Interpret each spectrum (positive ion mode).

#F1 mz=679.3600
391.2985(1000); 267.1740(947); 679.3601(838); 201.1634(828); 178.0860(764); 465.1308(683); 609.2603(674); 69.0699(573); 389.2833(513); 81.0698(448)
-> Low-mass fragments fit 81.0698 C6H9+, 69.0699 C5H9+. RT 8.6 min.

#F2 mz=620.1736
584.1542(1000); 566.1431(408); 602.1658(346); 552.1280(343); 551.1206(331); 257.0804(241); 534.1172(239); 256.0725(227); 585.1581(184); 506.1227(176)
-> Precursor loses 2 H2O to 584.1542, 3 H2O to 566.1431. Ranked ion formulas (unconfirmed): C32H30NO12+ 0.57. If C32H30NO12+: peaks explained: 602.1658 C32H28NO11+, 584.1542 C32H26NO10+, 566.1431 C32H24NO9+, 552.1280 C31H22NO9+, 534.1172 C31H20NO8+, 506.1227 C30H20NO7+, 257.0804 C15H13O4+. RT 6.1 min.

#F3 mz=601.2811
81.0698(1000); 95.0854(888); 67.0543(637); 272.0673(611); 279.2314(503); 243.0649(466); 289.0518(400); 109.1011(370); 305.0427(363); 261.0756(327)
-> Ranked ion formulas (unconfirmed): C24H45N2O15+ 0.53; C27H46NaO13+ 0.11. If C24H45N2O15+: peaks explained: 279.2314 C18H31O2+, 261.0756 C14H13O5+, 243.0649 C14H11O4+, 109.1011 C8H13+, 95.0854 C7H11+, 81.0698 C6H9+, 67.0543 C5H7+. RT 6.6 min.

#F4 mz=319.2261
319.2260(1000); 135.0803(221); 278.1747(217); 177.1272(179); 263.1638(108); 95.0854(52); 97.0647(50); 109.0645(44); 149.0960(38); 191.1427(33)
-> C20H31O3+; most likely C20H30O3 as [M+H]+. No structure assigned. RT 10.6 min.
Peak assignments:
  m/z 319.2260 precursor
  m/z 263.1638 C16H23O3+ (C4H8 lost)
  m/z 191.1427 C13H19O+
  m/z 177.1272 C12H17O+
  m/z 149.0960 C10H13O+
  m/z 135.0803 C9H11O+
  m/z 109.0645 C7H9O+
  m/z 97.0647 C6H9O+
  m/z 95.0854 C7H11+

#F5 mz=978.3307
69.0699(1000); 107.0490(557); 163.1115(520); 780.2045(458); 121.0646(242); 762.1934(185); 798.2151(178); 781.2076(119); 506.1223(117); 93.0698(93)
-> Low-mass fragments fit 163.1115 C11H15O+, 121.0646 C8H9O+, 107.0490 C7H7O+, 93.0698 C7H9+, 69.0699 C5H9+. RT 7.7 min.

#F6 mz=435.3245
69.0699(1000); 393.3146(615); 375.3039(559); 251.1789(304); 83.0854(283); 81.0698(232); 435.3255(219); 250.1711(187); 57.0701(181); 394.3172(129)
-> C30H43O2+; most likely C30H46O4 as [M+H-2H2O]+. No structure assigned. RT 8.9 min.
Peak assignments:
  m/z 435.3255 precursor
  m/z 393.3146 C28H41O+ (C2H2O lost)
  m/z 375.3039 C28H39+ (C2H4O2 lost)
  m/z 251.1789 C19H23+
  m/z 250.1711 C19H22+•
  m/z 83.0854 C6H11+
  m/z 81.0698 C6H9+
  m/z 69.0699 C5H9+
  m/z 57.0701 C4H9+

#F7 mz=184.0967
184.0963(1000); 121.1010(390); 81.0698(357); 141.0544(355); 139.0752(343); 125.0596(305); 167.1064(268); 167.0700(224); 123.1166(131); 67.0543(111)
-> C9H14NO3+; most likely C9H13NO3 as [M+H]+. No structure assigned. RT 6.4 min.
Peak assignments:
  m/z 184.0963 precursor
  m/z 167.0700 C9H11O3+ (NH3 lost)
  m/z 141.0544 C7H9O3+ (C2H5N lost)
  m/z 139.0752 C8H11O2+ (CH3NO lost)
  m/z 125.0596 C7H9O2+ (C2H5NO lost)
  m/z 81.0698 C6H9+
  m/z 67.0543 C5H7+
Possible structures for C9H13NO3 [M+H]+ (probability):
  3-Aipta, CC(=O)C1=C(O)C(C(C)C)NC1=O (19%)
  none of these (81%)

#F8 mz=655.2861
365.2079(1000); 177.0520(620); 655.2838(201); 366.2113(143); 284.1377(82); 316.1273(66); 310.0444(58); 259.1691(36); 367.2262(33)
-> Not annotated. RT 7.2 min.

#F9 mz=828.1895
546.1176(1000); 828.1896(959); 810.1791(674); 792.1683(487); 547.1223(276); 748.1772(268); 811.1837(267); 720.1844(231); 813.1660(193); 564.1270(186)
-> Precursor loses H2O to 810.1791, 2 H2O to 792.1683. RT 5.5 min.

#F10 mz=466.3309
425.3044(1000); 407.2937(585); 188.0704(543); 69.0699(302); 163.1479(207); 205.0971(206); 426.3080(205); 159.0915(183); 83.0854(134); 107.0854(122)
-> Tentative composition C30H44NO3+. Another ion of the same compound would help confirm this. RT 7.8 min.
Peak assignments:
  m/z 425.3044 C28H41O3+ (C2H3N lost)
  m/z 407.2937 C28H39O2+ (C2H5NO lost)
  m/z 188.0704 C11H10NO2+
  m/z 163.1479 C12H19+
  m/z 107.0854 C8H11+
  m/z 83.0854 C6H11+
  m/z 69.0699 C5H9+

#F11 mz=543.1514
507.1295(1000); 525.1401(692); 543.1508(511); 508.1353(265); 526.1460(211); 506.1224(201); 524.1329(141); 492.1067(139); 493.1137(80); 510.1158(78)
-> Precursor loses H2O to 525.1401, 2 H2O to 507.1295. RT 6.5 min.

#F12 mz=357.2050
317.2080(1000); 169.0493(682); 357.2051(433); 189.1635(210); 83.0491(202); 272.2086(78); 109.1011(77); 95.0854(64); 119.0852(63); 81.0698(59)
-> Ion formula C22H29O4+; adduct and structure open. RT 6.8 min.
Peak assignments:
  m/z 357.2051 precursor
  m/z 189.1635 C14H21+
  m/z 169.0493 C8H9O4+
  m/z 119.0852 C9H11+
  m/z 109.1011 C8H13+
  m/z 95.0854 C7H11+
  m/z 83.0491 C5H7O+
  m/z 81.0698 C6H9+

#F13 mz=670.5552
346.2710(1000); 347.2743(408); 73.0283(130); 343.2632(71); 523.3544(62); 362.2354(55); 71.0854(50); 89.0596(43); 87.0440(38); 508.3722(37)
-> Tentative composition C40H74N2NaO4+. What was isolated is the M+1 isotope of that ion. RT 7.2 min.

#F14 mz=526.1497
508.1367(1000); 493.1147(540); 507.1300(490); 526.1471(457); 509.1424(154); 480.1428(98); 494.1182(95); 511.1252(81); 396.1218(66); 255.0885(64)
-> Ranked ion formulas (unconfirmed): C30H24NO8+ 0.88. The first would be C30H23NO8 as [M+H]+. If C30H24NO8+: peaks explained: 508.1367 C30H22NO7+, 480.1428 C29H22NO6+, 396.1218 C25H18NO4+. RT 6.4 min.

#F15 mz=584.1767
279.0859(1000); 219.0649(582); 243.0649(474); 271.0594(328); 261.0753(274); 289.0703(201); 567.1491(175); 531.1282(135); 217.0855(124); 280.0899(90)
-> Precursor loses NH3 to 567.1491. RT 6.0 min.

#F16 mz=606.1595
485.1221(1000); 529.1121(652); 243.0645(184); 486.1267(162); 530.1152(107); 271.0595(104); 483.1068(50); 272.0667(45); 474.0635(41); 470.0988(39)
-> Tentative composition C31H28NO12+. RT 5.9 min.
Peak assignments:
  m/z 529.1121 C29H21O10+ (C2H7NO2 lost)
  m/z 485.1221 C28H21O8+
  m/z 483.1068 C28H19O8+
  m/z 271.0595 C15H11O5+
  m/z 243.0645 C14H11O4+

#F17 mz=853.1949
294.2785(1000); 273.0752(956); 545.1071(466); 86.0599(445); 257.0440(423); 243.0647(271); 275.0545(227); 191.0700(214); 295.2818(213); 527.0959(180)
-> Low-mass fragments fit 86.0599 C4H8NO+. RT 6.1 min.

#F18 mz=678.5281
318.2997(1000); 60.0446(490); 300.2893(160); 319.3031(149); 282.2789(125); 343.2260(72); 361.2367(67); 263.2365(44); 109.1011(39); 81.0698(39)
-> Ranked ion formulas (unconfirmed): C40H72NO7+ 0.65. The first would be C40H71NO7 as [M+H]+. If C40H72NO7+: fragment formulas: 361.2367 C22H33O4+, 343.2260 C22H31O3+, 318.2997 C18H40NO3+, 300.2893 C18H38NO2+, 282.2789 C18H36NO+, 263.2365 C18H31O+, 60.0446 C2H6NO+. RT 6.0 min.

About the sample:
Organism: Alternaria
Acquired on: Q Exactive
Material: fungal culture extract
Time: 3 weeks
Method: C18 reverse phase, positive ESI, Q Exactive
Extract: ethyl acetate
Data set: Chemical and Genetic Fungal Diversity
